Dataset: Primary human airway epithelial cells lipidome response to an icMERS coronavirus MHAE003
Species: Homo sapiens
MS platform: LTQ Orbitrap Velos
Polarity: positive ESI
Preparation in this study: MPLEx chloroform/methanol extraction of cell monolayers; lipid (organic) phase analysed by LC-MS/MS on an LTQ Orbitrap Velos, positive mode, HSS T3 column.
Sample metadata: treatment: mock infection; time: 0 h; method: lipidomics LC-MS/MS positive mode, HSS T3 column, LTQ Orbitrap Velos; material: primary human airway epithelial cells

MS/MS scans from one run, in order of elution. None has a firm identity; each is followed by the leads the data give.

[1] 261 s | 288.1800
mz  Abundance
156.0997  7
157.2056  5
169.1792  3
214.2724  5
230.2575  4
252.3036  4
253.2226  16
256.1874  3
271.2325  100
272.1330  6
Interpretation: Composition C14H26NO5+; not identified further. A better scan would help confirm this. Much of the strong signal is not assigned to this ion.

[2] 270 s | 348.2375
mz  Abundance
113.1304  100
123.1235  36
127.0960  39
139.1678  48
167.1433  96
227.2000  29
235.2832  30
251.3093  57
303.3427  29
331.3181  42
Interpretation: Ion formula probably C17H34NO6+. A better scan would help confirm this. Much of the strong signal is not assigned to this ion.

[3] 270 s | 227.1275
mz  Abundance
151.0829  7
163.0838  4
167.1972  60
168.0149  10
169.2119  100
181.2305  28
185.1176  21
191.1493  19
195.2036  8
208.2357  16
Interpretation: Composition C12H19O4+; not identified further. A better scan would help confirm this. Much of the strong signal is not assigned to this ion.

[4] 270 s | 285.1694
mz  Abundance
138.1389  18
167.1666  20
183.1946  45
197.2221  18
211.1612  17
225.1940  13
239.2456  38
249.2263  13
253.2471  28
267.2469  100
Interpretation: No annotation.

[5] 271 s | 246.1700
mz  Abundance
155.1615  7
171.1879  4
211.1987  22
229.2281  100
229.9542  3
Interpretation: Ion formula probably C12H24NO4+. A better scan would help confirm this. Much of the strong signal is not assigned to this ion.

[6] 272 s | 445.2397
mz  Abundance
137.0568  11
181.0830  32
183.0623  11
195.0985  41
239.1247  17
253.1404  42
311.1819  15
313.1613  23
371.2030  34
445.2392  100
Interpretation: Ion formula probably C20H38NaO9+. (p = 0.69).
Assigned peaks: 445.2392 C20H38NaO9+ precursor | 313.1613 C14H26NaO6+ loss of C6H12O3 | 311.1819 C15H28NaO5+ loss of C5H10O4 | 253.1404 C12H22NaO4+ loss of C8H16O5 | 239.1247 C11H20NaO4+ | 195.0985 C9H16NaO3+ | 183.0623 C7H12NaO4+ | 181.0830 C8H14NaO3+ | 137.0568 C6H10NaO2+

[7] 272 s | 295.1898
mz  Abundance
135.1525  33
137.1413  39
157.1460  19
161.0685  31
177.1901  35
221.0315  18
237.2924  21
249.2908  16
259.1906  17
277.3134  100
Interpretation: Composition C17H27O4+; not identified further. A better scan would help confirm this. Much of the strong signal is not assigned to this ion.

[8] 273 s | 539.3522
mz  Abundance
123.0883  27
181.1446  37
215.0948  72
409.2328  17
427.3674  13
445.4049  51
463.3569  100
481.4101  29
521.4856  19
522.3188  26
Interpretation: Unassigned.

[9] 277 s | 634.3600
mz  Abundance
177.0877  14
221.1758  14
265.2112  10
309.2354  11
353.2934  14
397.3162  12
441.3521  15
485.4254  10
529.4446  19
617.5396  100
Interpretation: Composition C27H56NO15+; not identified further. A better scan would help confirm this. Much of the strong signal is not assigned to this ion.

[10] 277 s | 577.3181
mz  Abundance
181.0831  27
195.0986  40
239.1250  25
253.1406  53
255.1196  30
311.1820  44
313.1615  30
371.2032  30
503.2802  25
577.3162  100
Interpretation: Tentative formulas, best first: C26H50NaO12+, score 0.13.

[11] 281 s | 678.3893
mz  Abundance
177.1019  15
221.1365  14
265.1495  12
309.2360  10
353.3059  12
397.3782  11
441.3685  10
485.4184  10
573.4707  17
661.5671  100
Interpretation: Composition C29H60NO16+; not identified further. A better scan would help confirm this. Much of the strong signal is not assigned to this ion.

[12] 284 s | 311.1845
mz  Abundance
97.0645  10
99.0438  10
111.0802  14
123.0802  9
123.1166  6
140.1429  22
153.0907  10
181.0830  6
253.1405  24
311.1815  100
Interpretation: Low-mass fragments fit 140.1429 C9H18N+, 123.1166 C9H15+.

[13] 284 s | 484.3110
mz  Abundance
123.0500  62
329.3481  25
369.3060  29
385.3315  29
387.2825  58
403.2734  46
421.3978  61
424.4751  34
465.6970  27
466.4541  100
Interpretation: Ion formula probably C22H46NO10+. A better scan would help confirm this. Much of the strong signal is not assigned to this ion.

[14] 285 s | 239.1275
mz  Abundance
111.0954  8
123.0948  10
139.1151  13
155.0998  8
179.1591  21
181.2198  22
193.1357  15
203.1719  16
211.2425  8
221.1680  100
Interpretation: Composition C13H19O4+; not identified further. A better scan would help confirm this. Much of the strong signal is not assigned to this ion.

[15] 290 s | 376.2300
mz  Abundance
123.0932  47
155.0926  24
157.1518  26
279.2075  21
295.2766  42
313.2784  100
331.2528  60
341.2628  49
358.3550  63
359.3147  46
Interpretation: Ion formula probably C18H34NO7+. A better scan would help confirm this. Much of the strong signal is not assigned to this ion.

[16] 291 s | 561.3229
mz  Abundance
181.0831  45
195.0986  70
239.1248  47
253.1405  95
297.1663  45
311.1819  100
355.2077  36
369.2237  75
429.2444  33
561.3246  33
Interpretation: Ion formula probably C26H50NaO11+. (p = 0.59).
Assigned peaks: 561.3246 C26H50NaO11+ precursor | 429.2444 C20H38NaO8+ loss of C6H12O3 | 369.2237 C18H34NaO6+ loss of C8H16O5 | 355.2077 C17H32NaO6+ | 311.1819 C15H28NaO5+ | 297.1663 C14H26NaO5+ | 253.1405 C12H22NaO4+ | 239.1248 C11H20NaO4+ | 195.0986 C9H16NaO3+ | 181.0831 C8H14NaO3+

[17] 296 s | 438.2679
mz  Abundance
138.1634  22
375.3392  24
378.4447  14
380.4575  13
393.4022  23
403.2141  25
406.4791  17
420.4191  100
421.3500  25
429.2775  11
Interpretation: Ion formula probably C20H40NO9+. A better scan would help confirm this. Much of the strong signal is not assigned to this ion.

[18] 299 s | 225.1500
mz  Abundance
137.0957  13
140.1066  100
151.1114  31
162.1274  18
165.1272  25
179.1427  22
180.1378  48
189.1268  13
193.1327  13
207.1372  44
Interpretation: Low-mass fragments fit 162.1274 C11H16N+.

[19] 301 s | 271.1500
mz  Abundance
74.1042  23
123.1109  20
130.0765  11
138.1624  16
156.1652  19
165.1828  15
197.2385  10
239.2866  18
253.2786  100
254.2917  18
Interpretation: Not annotated.

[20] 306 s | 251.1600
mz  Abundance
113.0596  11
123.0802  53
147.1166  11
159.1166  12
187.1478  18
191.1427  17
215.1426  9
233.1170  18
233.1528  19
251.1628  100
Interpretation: Unknown.

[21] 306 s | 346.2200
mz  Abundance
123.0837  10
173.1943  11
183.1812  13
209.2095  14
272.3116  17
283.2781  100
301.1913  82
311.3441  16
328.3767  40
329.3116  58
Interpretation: Ion formula probably C17H32NO6+. A better scan would help confirm this. Much of the strong signal is not assigned to this ion.

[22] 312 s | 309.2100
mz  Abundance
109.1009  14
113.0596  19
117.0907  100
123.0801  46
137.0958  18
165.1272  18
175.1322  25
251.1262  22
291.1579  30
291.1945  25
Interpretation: Low-mass fragments fit 109.1009 C8H13+.

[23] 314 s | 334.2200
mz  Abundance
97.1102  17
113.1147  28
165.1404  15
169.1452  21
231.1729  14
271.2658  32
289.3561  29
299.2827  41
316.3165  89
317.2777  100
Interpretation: Ion formula probably C16H32NO6+. A better scan would help confirm this. Much of the strong signal is not assigned to this ion.

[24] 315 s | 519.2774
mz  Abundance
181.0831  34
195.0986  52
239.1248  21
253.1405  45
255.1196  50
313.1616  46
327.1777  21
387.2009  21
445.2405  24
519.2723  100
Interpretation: Tentative formulas, best first: C23H44NaO11+, score 0.08.

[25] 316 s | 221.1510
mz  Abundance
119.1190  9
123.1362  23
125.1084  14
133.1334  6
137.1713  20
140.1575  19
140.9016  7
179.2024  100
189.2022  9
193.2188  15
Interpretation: Ion formula probably C12H22NaO2+. A better scan would help confirm this. Much of the strong signal is not assigned to this ion.

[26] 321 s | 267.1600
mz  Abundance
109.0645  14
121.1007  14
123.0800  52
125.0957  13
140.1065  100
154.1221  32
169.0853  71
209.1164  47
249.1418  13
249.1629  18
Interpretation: Low-mass fragments fit 121.1007 C9H13+.

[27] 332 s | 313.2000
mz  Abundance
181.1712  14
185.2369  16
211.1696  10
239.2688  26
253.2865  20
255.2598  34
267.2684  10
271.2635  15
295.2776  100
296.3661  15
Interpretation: Ion formula probably C17H29O5+. Another ion of the same compound would help confirm this. Much of the strong signal is not assigned to this ion.

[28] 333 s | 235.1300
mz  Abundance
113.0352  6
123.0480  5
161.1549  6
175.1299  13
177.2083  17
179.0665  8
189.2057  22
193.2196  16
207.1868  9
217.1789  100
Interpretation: Ion formula probably C12H20NaO3+. Another ion of the same compound would help confirm this. Much of the strong signal is not assigned to this ion.

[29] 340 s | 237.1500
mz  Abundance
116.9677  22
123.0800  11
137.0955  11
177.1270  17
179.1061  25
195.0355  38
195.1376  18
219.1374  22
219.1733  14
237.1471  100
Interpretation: Ion formula probably C14H21O3+. (p = 0.85).
Assigned peaks: 237.1471 C14H21O3+ precursor | 219.1374 C14H19O2+ loss of H2O | 195.1376 C12H19O2+ loss of C2H2O | 179.1061 C11H15O2+ loss of C3H6O | 177.1270 C12H17O+ loss of C2H4O2 | 137.0955 C9H13O+ loss of C5H8O2 | 123.0800 C8H11O+ loss of C6H10O2

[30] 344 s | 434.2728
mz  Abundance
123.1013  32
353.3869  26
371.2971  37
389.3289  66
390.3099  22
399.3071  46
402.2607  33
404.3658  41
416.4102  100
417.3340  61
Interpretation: No annotation.

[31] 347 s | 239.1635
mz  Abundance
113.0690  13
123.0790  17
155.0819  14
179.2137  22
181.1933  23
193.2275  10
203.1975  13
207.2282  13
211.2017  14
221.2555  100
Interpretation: Ion formula probably C14H23O3+. Much of the strong signal is not assigned to this ion.

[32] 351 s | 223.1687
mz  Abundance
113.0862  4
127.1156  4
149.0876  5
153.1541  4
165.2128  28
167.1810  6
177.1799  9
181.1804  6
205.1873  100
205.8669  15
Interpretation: Ion formula probably C14H23O2+. A better scan would help confirm this. Much of the strong signal is not assigned to this ion.

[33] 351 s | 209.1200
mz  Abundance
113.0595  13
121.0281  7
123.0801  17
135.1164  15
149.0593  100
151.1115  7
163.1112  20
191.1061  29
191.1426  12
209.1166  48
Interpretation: Unknown.

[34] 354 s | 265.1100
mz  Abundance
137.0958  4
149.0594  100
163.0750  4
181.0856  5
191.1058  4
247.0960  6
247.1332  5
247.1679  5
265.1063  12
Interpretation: Tentative formulas, best first: C11H21O5S+, score 0.66. The first would be C11H20O5S as [M+H]+. If C11H21O5S+: fragments: 181.0856 C10H13O3+, 149.0594 C9H9O2+.
